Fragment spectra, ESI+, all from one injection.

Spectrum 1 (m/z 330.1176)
strong (above 25% of base peak) | 72.0817 [C4H10N+] 97.0293 [C5H5O2+] 111.0447 [C6H7O2+] 226.0720 [C10H12NO5+] 312.1468 330.1195 [C14H20NO8+ precursor]
weak (below 25%) | 70.0660 [C4H8N+] 81.0344 [C5H5O+] 88.0765 [C4H10NO+] 126.0555 [C6H8NO2+] 130.0503 [C5H8NO3+] 167.0704 [C9H11O3+] 168.0665 [C8H10NO3+] 168.1023 [C9H14NO2+] 180.0662 [C9H10NO3+] 258.0292 276.1244 312.1096 [C14H18NO7+ (loss of H2O)]
Call: The ion is C14H20NO8+. Possibly formed in the source. Estimated probability 0.96. RT = 4.0 min

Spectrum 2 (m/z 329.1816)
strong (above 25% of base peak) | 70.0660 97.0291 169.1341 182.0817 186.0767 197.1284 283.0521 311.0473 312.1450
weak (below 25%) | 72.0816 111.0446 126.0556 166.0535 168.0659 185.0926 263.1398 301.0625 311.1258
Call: Fragments with one fitting formula: 169.1341 C9H17N2O+, 126.0556 C6H8NO2+, 111.0446 C6H7O2+, 97.0291 C5H5O2+, 72.0816 C4H10N+, 70.0660 C4H8N+. Commonly read as 70.0660 (proline immonium), though other structures fit. Tentative formulas, best first: C14H25N4O5+, score 0.17. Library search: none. RT = 4.0 min

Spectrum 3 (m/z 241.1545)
strong (above 25% of base peak) | 84.0452 [C4H6NO+] 241.1553 [C12H21N2O3+ precursor]
weak (below 25%) | 130.0504 [C5H8NO3+] 166.0587 195.0856
Call: Ion formula probably C12H21N2O3+. The call may need more than this one scan. Estimated probability 0.53. RT = 4.0 min

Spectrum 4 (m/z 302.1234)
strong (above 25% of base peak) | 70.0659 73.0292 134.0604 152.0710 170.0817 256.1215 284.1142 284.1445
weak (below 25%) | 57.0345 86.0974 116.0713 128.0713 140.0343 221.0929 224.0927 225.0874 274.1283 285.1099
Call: Precursor loses H2O to 284.1142, C5H8O4 to 170.0817. Fragments with one fitting formula: 170.0817 C8H12NO3+, 152.0710 C8H10NO2+, 140.0343 C6H6NO3+, 128.0713 C6H10NO2+, 116.0713 C5H10NO2+, 86.0974 C5H12N+, 73.0292 C3H5O2+, 70.0659 C4H8N+. Commonly read as 70.0659 (proline immonium), though other structures fit. No confident formula. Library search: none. RT = 4.0 min

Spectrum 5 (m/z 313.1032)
strong (above 25% of base peak) | 70.0658 [C4H8N+] 97.0292 [C5H5O2+] 111.0447 [C6H7O2+] 112.0477 136.0399 [C7H6NO2+] 152.0574 169.0359 [C4H9O7+] 213.1234 [C10H17N2O3+ (loss of C3O4)] 223.1079 [C11H15N2O3+ (loss of C2H2O4)] 295.1310 296.1497 313.1013 [C13H17N2O7+ precursor]
weak (below 25%) | 57.0342 [C3H5O+] 81.0341 [C5H5O+] 84.0448 [C4H6NO+] 85.0287 [C4H5O2+] 249.0878 [C12H13N2O4+ (loss of CH2O2 + H2O)] 296.0740
Call: Ion formula probably C13H17N2O7+. Estimated probability 0.72. RT = 4.0 min

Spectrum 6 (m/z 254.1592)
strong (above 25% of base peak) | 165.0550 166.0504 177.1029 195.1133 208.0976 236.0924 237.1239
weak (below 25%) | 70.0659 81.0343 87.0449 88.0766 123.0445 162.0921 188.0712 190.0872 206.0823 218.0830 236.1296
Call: Fragments with one fitting formula: 88.0766 C4H10NO+, 81.0343 C5H5O+, 70.0659 C4H8N+. No confident formula. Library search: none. RT = 4.0 min

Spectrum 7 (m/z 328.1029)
strong (above 25% of base peak) | 70.0659 [C4H8N+] 136.0762 [C8H10NO+] 196.0985 [C10H14NO3+] 282.1259 292.1193 310.1262 328.1044 [C14H18NO8+ precursor]
weak (below 25%) | 97.0289 [C5H5O2+] 148.0757 [C9H10NO+] 162.0920 [C10H12NO+] 165.0554 [C9H9O3+] 167.0594 [C8H9NO3+•] 169.1341 178.0869 [C10H12NO2+] 182.0807 280.1195 283.0516 311.0478
Call: Ion formula probably C14H18NO8+. The call may need more than this one scan. Estimated probability 0.63. RT = 4.0 min.
Ranked candidates for C14H17NO8 [M+H]+: O=C(O)CCC(NC(Cc1ccc(O)c(O)c1)C(=O)O)C(=O)O, p=31%; other, p=69%

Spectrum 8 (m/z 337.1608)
strong (above 25% of base peak) | 110.0720 130.0504 [C5H8NO3+] 154.0870 [C8H12NO2+] 162.0558 [C9H8NO2+] 234.1348 [C10H20NO5+] 253.1189 [C12H17N2O4+ (loss of CH8O4)] 291.1357 297.0410 301.1398 [C13H21N2O6+ (loss of 2 H2O)] 315.0503
weak (below 25%) | 84.0815 [C5H10N+] 132.1026 [C6H14NO2+] 156.0777 180.0667 [C9H10NO3+] 226.0722 [C10H12NO5+] 249.0990 [C10H17O7+ (loss of C3H8N2O)] 253.0500 273.1356
Call: Likely formula C13H24N2O8 ([M+H]+, ion C13H25N2O8+). This scan alone may not settle the call. Estimated probability 0.81. RT = 4.0 min

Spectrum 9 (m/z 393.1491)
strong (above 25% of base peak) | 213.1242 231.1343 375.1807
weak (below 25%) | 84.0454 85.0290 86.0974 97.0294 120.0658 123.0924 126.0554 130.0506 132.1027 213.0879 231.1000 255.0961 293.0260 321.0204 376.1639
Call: Fragments with one fitting formula: 132.1027 C6H14NO2+, 130.0506 C5H8NO3+, 126.0554 C6H8NO2+, 123.0924 C7H11N2+, 120.0658 C4H10NO3+, 97.0294 C5H5O2+, 86.0974 C5H12N+, 85.0290 C4H5O2+, 84.0454 C4H6NO+. Tentative formulas, best first: C15H25N2O10+, score 0.10. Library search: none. RT = 4.0 min

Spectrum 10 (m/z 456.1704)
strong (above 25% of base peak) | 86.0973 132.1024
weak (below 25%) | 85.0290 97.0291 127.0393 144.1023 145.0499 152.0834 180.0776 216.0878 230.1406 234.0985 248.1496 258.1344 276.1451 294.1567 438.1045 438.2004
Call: Tentative formulas, best first: C17H30NO13+, score 0.90. Under C17H30NO13+: fragment formulas: 294.1567 C12H24NO7+, 276.1451 C12H22NO6+, 258.1344 C12H20NO5+, 248.1496 C11H22NO5+, 234.0985 C9H16NO6+, 230.1406 C11H20NO4+, 216.0878 C9H14NO5+, 145.0499 C6H9O4+, 127.0393 C6H7O3+, 97.0291 C5H5O2+, 85.0290 C4H5O2+. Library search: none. RT = 4.0 min

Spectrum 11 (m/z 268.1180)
strong (above 25% of base peak) | 222.0774 [C11H12NO4+ (loss of C2H6O)] 268.1194 [C13H18NO5+ precursor]
weak (below 25%) | 70.0659 [C4H8N+] 84.0451 [C4H6NO+] 88.0402 [C3H6NO2+] 122.0604 [C7H8NO+] 123.0641 130.0504 [C5H8NO3+] 139.0509 140.0351 [C6H6NO3+] 147.0333 148.0766 [C9H10NO+] 194.0816 [C10H12NO3+ (loss of C3H6O2)] 222.1318 226.9911 245.0006 250.1125 251.1028
Call: Ion formula probably C13H18NO5+. This ion alone may not settle the call. Estimated probability 0.67. RT = 4.0 min

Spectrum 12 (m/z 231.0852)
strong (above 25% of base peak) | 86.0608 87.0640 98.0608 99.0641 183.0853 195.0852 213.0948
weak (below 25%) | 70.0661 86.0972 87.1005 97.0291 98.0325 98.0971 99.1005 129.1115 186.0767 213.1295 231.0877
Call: Fragments with one fitting formula: 98.0608 C5H8NO+, 97.0291 C5H5O2+, 86.0608 C4H8NO+, 70.0661 C4H8N+. No confident formula. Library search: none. RT = 4.0 min

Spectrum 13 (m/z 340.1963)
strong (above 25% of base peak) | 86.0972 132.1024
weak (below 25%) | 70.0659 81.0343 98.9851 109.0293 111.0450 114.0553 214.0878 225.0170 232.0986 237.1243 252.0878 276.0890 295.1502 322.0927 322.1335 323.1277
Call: Tentative formulas, best first: C14H30NO8+, score 0.56. Under C14H30NO8+: main product ions: 111.0450 C6H7O2+, 109.0293 C6H5O2+, 81.0343 C5H5O+. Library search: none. RT = 4.0 min

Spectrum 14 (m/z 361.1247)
strong (above 25% of base peak) | 97.0292 [C5H5O2+] 199.0719 [C8H11N2O4+] 265.0822 [C12H13N2O5+ (loss of C2H8O4)] 307.0936 [C14H15N2O6+ (loss of 3 H2O)]
weak (below 25%) | 70.0660 [C4H8N+] 72.0816 [C4H10N+] 84.0451 [C4H6NO+] 109.0292 [C6H5O2+] 168.0659 [C8H10NO3+] 186.0762 [C8H12NO4+] 187.0720 [C7H11N2O4+] 217.0826 [C8H13N2O5+] 223.0726 [C10H11N2O4+] 227.0668 [C9H11N2O5+] 297.1094 [C13H17N2O6+ (loss of CH2O2 + H2O)] 316.1538 325.1049 [C14H17N2O7+ (loss of 2 H2O)] 343.1158 [C14H19N2O8+ (loss of H2O)]
Call: Likely formula C14H20N2O9 ([M+H]+, ion C14H21N2O9+). Estimated probability 0.86. RT = 4.0 min

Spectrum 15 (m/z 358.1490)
strong (above 25% of base peak) | 358.1524 [C16H24NO8+ precursor]
weak (below 25%) | 70.0661 [C4H8N+] 73.0291 [C3H5O2+] 81.0341 [C5H5O+] 84.0450 [C4H6NO+] 97.0289 [C5H5O2+] 130.0503 [C5H8NO3+] 137.0600 [C8H9O2+] 142.0505 [C6H8NO3+] 183.1143 196.0964 211.1089 255.1338 286.0283 322.1315 340.1026 340.1417 [C16H22NO7+ (loss of H2O)] 341.1454
Call: Ion formula probably C16H24NO8+. Estimated probability 0.53. RT = 4.0 min

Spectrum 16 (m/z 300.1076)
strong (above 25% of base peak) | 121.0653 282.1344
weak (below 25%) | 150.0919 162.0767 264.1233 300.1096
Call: The ion is C13H18NO7+. This ion alone may not settle the call. Much of the strong signal is not assigned to this ion. RT = 4.0 min

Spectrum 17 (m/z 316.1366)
strong (above 25% of base peak) | 84.0452 [C4H6NO+] 143.0321 [C4H8NaO4+] 195.0769 196.0953 [C8H15NNaO3+] 316.1386 [C12H23NNaO7+ precursor]
weak (below 25%) | 70.0659 [C4H8N+] 76.0402 [C2H6NO2+] 97.0292 [C5H5O2+] 102.0558 [C4H8NO2+] 130.0504 [C5H8NO3+] 142.0506 [C6H8NO3+] 154.0851 [C6H13NNaO2+] 167.0820 187.0720 213.0876 236.1263 [C11H19NNaO3+ (loss of CH4O4)] 241.0830 298.1312
Call: Ion formula probably C12H23NNaO7+. The call may need more than this one scan. Estimated probability 0.70. RT = 4.0 min.
Ranked candidates for C12H23NO7 [M+Na]+: CC(C)CC(NC(C=O)C(O)C(O)C(O)CO)C(=O)O, p=17%; CCC(C)C(NC(C=O)C(O)C(O)C(O)CO)C(=O)O (in silico), p=3%; other, p=80%

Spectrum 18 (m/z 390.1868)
strong (above 25% of base peak) | 86.0972 [C5H12N+] 132.1024 [C6H14NO2+]
weak (below 25%) | 84.0451 [C4H6NO+] 130.0503 [C5H8NO3+] 148.0609 [C5H10NO4+] 241.0825 [C10H13N2O5+] 259.0933 [C10H15N2O6+]
Call: [M+H]+ of C16H27N3O8; a weak lead is Glu-Glu-Ile, CCC(C)C(NC(=O)C(CCC(=O)O)NC(=O)C(N)CCC(=O)O)C(=O)O or something close to it. Estimated probability 0.50. RT = 4.0 min.
Ranked candidates for C16H27N3O8 [M+H]+: Glu-Glu-Ile, CCC(C)C(NC(=O)C(CCC(=O)O)NC(=O)C(N)CCC(=O)O)C(=O)O, p=30%; Glu-Glu-Leu, CC(C)CC(NC(=O)C(CCC(=O)O)NC(=O)C(N)CCC(=O)O)C(=O)O, p=10%; Glu-Ile-Glu, CCC(C)C(NC(=O)C(N)CCC(=O)O)C(=O)NC(CCC(=O)O)C(=O)O, p=3%; other, p=57%

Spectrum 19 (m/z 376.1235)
strong (above 25% of base peak) | 97.0291 [C5H5O2+] 130.0505 [C5H8NO3+] 137.0603 [C8H9O2+] 226.0719 [C10H12NO5+] 358.1514
weak (below 25%) | 84.0452 [C4H6NO+] 86.0971 [C5H12N+] 142.0507 [C6H8NO3+] 144.0666 [C6H10NO3+] 144.1028 [C7H14NO2+] 180.0659 [C9H10NO3+] 207.1138 208.0610 [C10H10NO4+] 214.1076 [C10H16NO4+] 232.1194 [C10H18NO5+] 244.0826 [C10H14NO6+] 270.0970 340.1422
Call: Ion formula probably C15H22NO10+. The call may need more than this one scan. Estimated probability 0.75. RT = 4.0 min

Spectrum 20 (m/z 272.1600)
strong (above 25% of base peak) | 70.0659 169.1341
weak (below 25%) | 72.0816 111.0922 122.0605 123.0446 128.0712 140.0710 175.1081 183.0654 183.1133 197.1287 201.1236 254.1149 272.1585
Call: Precursor loses C2H5NO2 to 197.1287. Tentative formulas, best first: C12H22N3O4+, score 0.65. If right, neutral C12H21N3O4, [M+H]+. Under C12H22N3O4+: main product ions: 201.1236 C9H17N2O3+, 197.1287 C10H17N2O2+, 183.1133 C9H15N2O2+, 183.0654 C9H11O4+, 175.1081 C7H15N2O3+, 169.1341 C9H17N2O+, 140.0710 C7H10NO2+, 128.0712 C6H10NO2+, 123.0446 C7H7O2+, 122.0605 C7H8NO+, 111.0922 C6H11N2+, 72.0816 C4H10N+, 70.0659 C4H8N+. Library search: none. RT = 4.0 min

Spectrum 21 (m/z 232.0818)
strong (above 25% of base peak) | 86.0972 [C5H12N+] 186.0766 [C8H12NO4+ (loss of CH2O2)] 214.1093 214.1442
weak (below 25%) | 70.0659 [C4H8N+] 86.0608 [C4H8NO+] 88.0764 [C4H10NO+] 98.0607 [C5H8NO+] 130.0501 [C5H8NO3+] 140.0705 [C7H10NO2+ (loss of C2H4O4)] 142.0503 [C6H8NO3+ (loss of C3H6O3)] 168.0661 [C8H10NO3+ (loss of CH2O2 + H2O)] 168.1023 186.1125 191.0009 196.0875 201.0786 214.0742
Call: Ion formula probably C9H14NO6+. Estimated probability 0.72. RT = 4.0 min

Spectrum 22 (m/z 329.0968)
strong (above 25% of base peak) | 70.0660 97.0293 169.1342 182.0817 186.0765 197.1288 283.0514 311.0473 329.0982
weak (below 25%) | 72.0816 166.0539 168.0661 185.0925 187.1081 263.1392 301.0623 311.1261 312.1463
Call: Fragments with one fitting formula: 168.0661 C8H10NO3+, 97.0293 C5H5O2+, 72.0816 C4H10N+, 70.0660 C4H8N+. Commonly read as 70.0660 (proline immonium), though other structures fit. No confident formula. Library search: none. RT = 4.0 min

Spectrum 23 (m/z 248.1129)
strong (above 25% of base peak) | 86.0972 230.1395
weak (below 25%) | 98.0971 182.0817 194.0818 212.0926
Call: Likely formula C10H17NO6 ([M+H]+, ion C10H18NO6+). Much of the strong signal is not assigned to this ion. RT = 4.0 min

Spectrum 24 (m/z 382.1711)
strong (above 25% of base peak) | 86.0973 [C5H12N+] 132.1025 [C6H14NO2+] 214.1078 [C10H16NO4+] 221.1295 232.1190 [C10H18NO5+] 298.1496 346.1729 382.1656
weak (below 25%) | 73.0293 [C3H5O2+] 110.0717 150.0919 [C9H12NO+] 155.0112 186.1125 [C9H16NO3+] 208.0617 [C10H10NO4+] 283.0939 328.1583 364.1067 364.1592
Call: Ion formula probably C15H28NO10+. Estimated probability 0.53. RT = 4.0 min

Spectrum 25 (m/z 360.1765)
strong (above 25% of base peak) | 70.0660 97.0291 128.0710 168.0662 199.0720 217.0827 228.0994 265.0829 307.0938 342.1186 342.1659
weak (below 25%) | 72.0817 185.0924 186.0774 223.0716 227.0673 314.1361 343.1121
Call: Precursor loses C2H6O to 314.1361. Fragments with one fitting formula: 168.0662 C8H10NO3+, 128.0710 C6H10NO2+, 97.0291 C5H5O2+, 72.0817 C4H10N+, 70.0660 C4H8N+. Commonly read as 70.0660 (proline immonium), though other structures fit. No confident formula. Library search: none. RT = 4.0 min

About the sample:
Source given for the study: cereal vinegar sediment (food)
MS platform: Q Exactive HF-X
Material: cereal vinegar sediment
Method: positive mode, HSS T3, Q Exactive HF-X
Extract: 80% methanol
Project: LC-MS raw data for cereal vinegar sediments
